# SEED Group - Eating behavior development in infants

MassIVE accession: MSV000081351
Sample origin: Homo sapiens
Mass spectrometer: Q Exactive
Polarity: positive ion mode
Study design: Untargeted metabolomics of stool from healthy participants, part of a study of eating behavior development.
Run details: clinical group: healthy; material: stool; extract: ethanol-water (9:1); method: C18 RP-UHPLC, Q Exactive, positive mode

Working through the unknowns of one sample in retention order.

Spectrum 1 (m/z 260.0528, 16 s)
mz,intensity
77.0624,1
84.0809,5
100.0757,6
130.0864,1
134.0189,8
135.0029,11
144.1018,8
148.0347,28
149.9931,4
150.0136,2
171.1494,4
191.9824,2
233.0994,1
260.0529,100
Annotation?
Reads as inorganic or metal-containing ion. This scan alone may not settle the call. Estimated probability 0.78.

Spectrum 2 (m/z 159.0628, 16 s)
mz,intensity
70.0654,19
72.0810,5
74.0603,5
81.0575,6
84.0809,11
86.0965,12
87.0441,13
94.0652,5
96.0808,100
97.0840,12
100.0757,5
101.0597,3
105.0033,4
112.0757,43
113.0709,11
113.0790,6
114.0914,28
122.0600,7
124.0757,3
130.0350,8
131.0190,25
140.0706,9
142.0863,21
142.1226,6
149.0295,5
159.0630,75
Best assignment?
By mass alone: 113.0709 C5H9N2O+, 94.0652 C6H8N+, 87.0441 C4H7O2+.

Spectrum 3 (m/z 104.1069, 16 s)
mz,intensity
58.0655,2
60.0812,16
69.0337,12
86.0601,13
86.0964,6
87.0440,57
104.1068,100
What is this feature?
Composition C5H14NO+; not identified further.

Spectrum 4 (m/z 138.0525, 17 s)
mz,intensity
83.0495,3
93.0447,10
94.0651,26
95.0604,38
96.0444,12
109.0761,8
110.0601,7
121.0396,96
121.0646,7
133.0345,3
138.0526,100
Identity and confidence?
Composition C5H9NNaO2+; not identified further. This ion alone may not settle the call.

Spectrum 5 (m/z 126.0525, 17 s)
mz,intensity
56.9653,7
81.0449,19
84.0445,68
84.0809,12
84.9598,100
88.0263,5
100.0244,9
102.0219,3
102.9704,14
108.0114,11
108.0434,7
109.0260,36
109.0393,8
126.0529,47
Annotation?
Composition C4H9NNaO2+; not identified further. This ion alone may not settle the call.

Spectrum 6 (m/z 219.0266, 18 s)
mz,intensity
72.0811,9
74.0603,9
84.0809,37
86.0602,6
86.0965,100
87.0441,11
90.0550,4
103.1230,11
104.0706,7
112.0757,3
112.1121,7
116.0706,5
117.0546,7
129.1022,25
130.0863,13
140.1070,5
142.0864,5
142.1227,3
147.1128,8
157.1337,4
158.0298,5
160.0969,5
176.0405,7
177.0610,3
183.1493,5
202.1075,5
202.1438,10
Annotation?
By mass alone: 86.0602 C4H8NO+, 74.0603 C3H8NO+.

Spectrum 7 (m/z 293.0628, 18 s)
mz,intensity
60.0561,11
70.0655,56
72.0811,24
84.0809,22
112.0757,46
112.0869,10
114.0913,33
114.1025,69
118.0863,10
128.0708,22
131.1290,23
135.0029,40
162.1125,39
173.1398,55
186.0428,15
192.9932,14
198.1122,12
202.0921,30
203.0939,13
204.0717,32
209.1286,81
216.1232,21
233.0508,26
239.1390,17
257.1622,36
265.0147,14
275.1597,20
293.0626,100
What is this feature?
By mass alone: 128.0708 C6H10NO2+, 118.0863 C5H12NO2+, 114.1025 C5H12N3+, 112.0869 C5H10N3+, 112.0757 C6H10NO+, 84.0809 C5H10N+, 72.0811 C4H10N+, 70.0655 C4H8N+. Commonly read as 84.0809 (lysine or pipecolate immonium), 70.0655 (proline immonium), though other structures fit.

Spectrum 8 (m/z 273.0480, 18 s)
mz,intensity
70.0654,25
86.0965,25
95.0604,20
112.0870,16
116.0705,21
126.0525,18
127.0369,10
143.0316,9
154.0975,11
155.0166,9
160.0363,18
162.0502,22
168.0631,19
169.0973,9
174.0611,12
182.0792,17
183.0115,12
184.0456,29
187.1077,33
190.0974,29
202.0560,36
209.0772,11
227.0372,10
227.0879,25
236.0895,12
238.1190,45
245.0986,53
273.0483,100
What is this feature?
By mass alone: 116.0705 C5H10NO2+, 95.0604 C5H7N2+, 70.0654 C4H8N+. Commonly read as 70.0654 (proline immonium), though other structures fit.

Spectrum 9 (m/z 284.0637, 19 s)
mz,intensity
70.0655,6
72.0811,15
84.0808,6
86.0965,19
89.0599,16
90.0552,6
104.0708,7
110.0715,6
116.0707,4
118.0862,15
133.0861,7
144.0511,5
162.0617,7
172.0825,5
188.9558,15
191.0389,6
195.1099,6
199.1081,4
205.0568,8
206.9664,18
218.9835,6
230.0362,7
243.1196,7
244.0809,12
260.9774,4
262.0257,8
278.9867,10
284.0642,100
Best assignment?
By mass alone: 118.0862 C5H12NO2+, 116.0707 C5H10NO2+, 104.0708 C4H10NO2+, 90.0552 C3H8NO2+, 89.0599 C4H9O2+, 72.0811 C4H10N+, 70.0655 C4H8N+. Commonly read as 89.0599 (polyethylene glycol unit), 70.0655 (proline immonium), though other structures fit.

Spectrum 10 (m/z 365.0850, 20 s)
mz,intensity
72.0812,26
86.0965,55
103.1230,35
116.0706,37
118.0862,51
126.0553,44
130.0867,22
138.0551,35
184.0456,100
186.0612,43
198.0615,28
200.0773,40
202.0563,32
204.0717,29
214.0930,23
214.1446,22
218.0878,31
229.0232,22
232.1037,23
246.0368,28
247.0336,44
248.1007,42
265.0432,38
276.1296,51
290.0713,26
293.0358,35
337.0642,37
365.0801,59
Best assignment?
By mass alone: 138.0551 C7H8NO2+, 130.0867 C6H12NO2+, 126.0553 C6H8NO2+, 118.0862 C5H12NO2+, 116.0706 C5H10NO2+, 103.1230 C5H15N2+, 86.0965 C5H12N+, 72.0812 C4H10N+. Commonly read as 86.0965 (leucine or isoleucine immonium), though other structures fit.

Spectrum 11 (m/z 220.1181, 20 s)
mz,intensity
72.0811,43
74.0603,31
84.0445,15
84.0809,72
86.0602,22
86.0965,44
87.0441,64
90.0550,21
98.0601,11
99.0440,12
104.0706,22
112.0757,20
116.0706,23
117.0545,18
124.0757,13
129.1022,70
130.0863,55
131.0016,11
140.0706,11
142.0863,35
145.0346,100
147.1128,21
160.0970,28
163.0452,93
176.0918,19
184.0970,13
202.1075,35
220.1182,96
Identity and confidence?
C9H18NO5+; most likely C9H17NO5 as [M+H]+. No structure assigned. Estimated probability 0.96.
Peak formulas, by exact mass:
  72.0811 C4H10N+
  74.0603 C3H8NO+
  84.0445 C4H6NO+
  84.0809 C5H10N+
  86.0602 C4H8NO+
  86.0965 C5H12N+
  87.0441 C4H7O2+
  90.0550 C3H8NO2+
  98.0601 C5H8NO+
  99.0440 C5H7O2+
  104.0706 C4H10NO2+
  112.0757 C6H10NO+
  116.0706 C5H10NO2+
  117.0545 C5H9O3+
  124.0757 C7H10NO+
  130.0863 C6H12NO2+
  140.0706 C7H10NO2+
  142.0863 C7H12NO2+
  160.0970 C7H14NO3+
  176.0918 C7H14NO4+
  184.0970 C9H14NO3+
  202.1075 C9H16NO4+
  220.1182 C9H18NO5+ precursor

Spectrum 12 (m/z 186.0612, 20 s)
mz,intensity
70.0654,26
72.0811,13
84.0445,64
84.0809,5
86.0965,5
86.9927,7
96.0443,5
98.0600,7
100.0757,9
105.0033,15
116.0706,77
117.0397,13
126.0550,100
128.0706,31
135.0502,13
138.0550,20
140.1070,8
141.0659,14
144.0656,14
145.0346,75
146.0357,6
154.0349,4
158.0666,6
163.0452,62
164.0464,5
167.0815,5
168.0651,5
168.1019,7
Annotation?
By mass alone: 116.0706 C5H10NO2+.

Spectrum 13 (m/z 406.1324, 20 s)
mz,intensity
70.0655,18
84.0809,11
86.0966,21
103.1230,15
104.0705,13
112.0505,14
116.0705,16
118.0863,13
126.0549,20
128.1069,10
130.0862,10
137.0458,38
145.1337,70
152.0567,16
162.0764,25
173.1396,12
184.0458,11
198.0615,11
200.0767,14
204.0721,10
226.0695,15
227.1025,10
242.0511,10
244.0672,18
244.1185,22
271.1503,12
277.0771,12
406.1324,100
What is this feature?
Precursor loses C6H12O6 to 226.0695. By mass alone: 173.1396 C7H17N4O+, 145.1337 C7H17N2O+, 137.0458 C5H5N4O+, 118.0863 C5H12NO2+, 116.0705 C5H10NO2+, 112.0505 C4H6N3O+, 104.0705 C4H10NO2+, 103.1230 C5H15N2+, 86.0966 C5H12N+, 84.0809 C5H10N+, 70.0655 C4H8N+. Commonly read as 86.0966 (leucine or isoleucine immonium), 84.0809 (lysine or pipecolate immonium), 70.0655 (proline immonium), though other structures fit.

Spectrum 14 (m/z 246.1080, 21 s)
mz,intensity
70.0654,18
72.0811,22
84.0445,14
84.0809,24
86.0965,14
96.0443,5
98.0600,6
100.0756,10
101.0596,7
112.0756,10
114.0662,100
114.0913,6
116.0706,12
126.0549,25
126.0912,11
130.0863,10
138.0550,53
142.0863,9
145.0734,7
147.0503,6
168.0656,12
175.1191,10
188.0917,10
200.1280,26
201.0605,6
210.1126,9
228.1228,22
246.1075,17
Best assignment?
Tentative composition C9H16N3O5+. Estimated probability 0.63.
Peak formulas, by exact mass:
  70.0654 C4H8N+
  72.0811 C4H10N+
  84.0445 C4H6NO+
  84.0809 C5H10N+
  86.0965 C5H12N+
  96.0443 C5H6NO+
  98.0600 C5H8NO+
  100.0756 C5H10NO+
  101.0596 C5H9O2+
  112.0756 C6H10NO+
  114.0662 C4H8N3O+
  114.0913 C6H12NO+
  126.0549 C6H8NO2+
  126.0912 C7H12NO+
  130.0863 C6H12NO2+
  138.0550 C7H8NO2+
  142.0863 C7H12NO2+
  168.0656 C8H10NO3+
  188.0917 C8H14NO4+
  246.1075 C9H16N3O5+ precursor

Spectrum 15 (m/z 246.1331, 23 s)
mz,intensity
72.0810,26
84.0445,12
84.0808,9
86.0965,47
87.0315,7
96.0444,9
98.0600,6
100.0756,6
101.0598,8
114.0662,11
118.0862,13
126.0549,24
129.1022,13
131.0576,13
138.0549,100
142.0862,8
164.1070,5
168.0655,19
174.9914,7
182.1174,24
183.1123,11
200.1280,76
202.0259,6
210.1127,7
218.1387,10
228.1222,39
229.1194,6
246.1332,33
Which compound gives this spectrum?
Composition C11H20NO5+; not identified further. Estimated probability 0.98.
Peak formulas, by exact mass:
  72.0810 C4H10N+
  84.0445 C4H6NO+
  84.0808 C5H10N+
  86.0965 C5H12N+
  96.0444 C5H6NO+
  98.0600 C5H8NO+
  100.0756 C5H10NO+
  101.0598 C5H9O2+
  118.0862 C5H12NO2+
  126.0549 C6H8NO2+
  142.0862 C7H12NO2+
  164.1070 C10H14NO+
  168.0655 C8H10NO3+
  182.1174 C10H16NO2+
  200.1280 C10H18NO3+
  210.1127 C11H16NO3+
  218.1387 C10H20NO4+
  228.1222 C11H18NO4+
  246.1332 C11H20NO5+ precursor

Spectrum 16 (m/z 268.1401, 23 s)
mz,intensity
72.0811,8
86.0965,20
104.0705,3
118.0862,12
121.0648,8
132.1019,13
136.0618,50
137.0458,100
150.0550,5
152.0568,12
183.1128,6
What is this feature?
C11H18N5O3+; most likely C11H17N5O3 as [M+H]+. No structure assigned. Class: Carboxylic acids and derivatives. Estimated probability 0.87.
Peak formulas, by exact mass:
  72.0811 C4H10N+
  86.0965 C5H12N+
  118.0862 C5H12NO2+
  121.0648 C8H9O+
  132.1019 C6H14NO2+
  136.0618 C5H6N5+
  137.0458 C5H5N4O+
  150.0550 C8H8NO2+
  152.0568 C5H6N5O+
  183.1128 C9H15N2O2+

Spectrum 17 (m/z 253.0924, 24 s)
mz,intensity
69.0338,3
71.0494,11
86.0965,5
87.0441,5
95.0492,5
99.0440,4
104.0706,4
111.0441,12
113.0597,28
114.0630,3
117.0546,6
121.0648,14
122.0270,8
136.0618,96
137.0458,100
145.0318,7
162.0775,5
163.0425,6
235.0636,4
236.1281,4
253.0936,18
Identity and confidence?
[M+H]+ of C10H12N4O4; a weak lead is Deoxyinosine, O=c1[nH]cnc2c1ncn2C1CC(O)C(CO)O1 or something close to it. Estimated probability 0.54.
Structure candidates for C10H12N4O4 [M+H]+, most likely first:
  0.20 Deoxyinosine, O=c1[nH]cnc2c1ncn2C1CC(O)C(CO)O1
  0.80 none of these
Peak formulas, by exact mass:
  71.0494 C4H7O+
  87.0441 C4H7O2+
  95.0492 C6H7O+
  104.0706 C4H10NO2+
  111.0441 C6H7O2+
  113.0597 C6H9O2+
  117.0546 C5H9O3+
  121.0648 C8H9O+
  137.0458 C5H5N4O+
  253.0936 C10H13N4O4+ precursor

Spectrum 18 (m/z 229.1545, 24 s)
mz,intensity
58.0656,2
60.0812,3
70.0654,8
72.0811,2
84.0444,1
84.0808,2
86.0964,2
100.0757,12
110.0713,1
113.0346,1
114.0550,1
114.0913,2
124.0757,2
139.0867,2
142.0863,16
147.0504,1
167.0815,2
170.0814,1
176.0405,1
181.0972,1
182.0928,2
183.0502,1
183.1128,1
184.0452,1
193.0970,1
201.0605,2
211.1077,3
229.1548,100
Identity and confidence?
Tentative composition C11H21N2O3+. Estimated probability 0.59.
Peak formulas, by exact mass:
  58.0656 C3H8N+
  60.0812 C3H10N+
  70.0654 C4H8N+
  72.0811 C4H10N+
  84.0444 C4H6NO+
  84.0808 C5H10N+
  86.0964 C5H12N+
  100.0757 C5H10NO+
  113.0346 C4H5N2O2+
  114.0550 C5H8NO2+
  114.0913 C6H12NO+
  124.0757 C7H10NO+
  139.0867 C7H11N2O+
  142.0863 C7H12NO2+
  167.0815 C8H11N2O2+
  170.0814 C8H12NO3+
  181.0972 C9H13N2O2+
  182.0928 C10H14O3+•
  183.1128 C9H15N2O2+
  229.1548 C11H21N2O3+ precursor

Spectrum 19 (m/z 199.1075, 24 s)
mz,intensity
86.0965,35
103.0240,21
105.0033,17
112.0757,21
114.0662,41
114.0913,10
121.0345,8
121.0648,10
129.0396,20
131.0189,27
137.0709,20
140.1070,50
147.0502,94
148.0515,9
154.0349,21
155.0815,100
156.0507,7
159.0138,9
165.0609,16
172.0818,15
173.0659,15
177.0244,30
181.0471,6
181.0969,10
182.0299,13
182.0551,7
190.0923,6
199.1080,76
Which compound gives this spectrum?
C9H15N2O3+; most likely C9H14N2O3 as [M+H]+. No structure assigned.
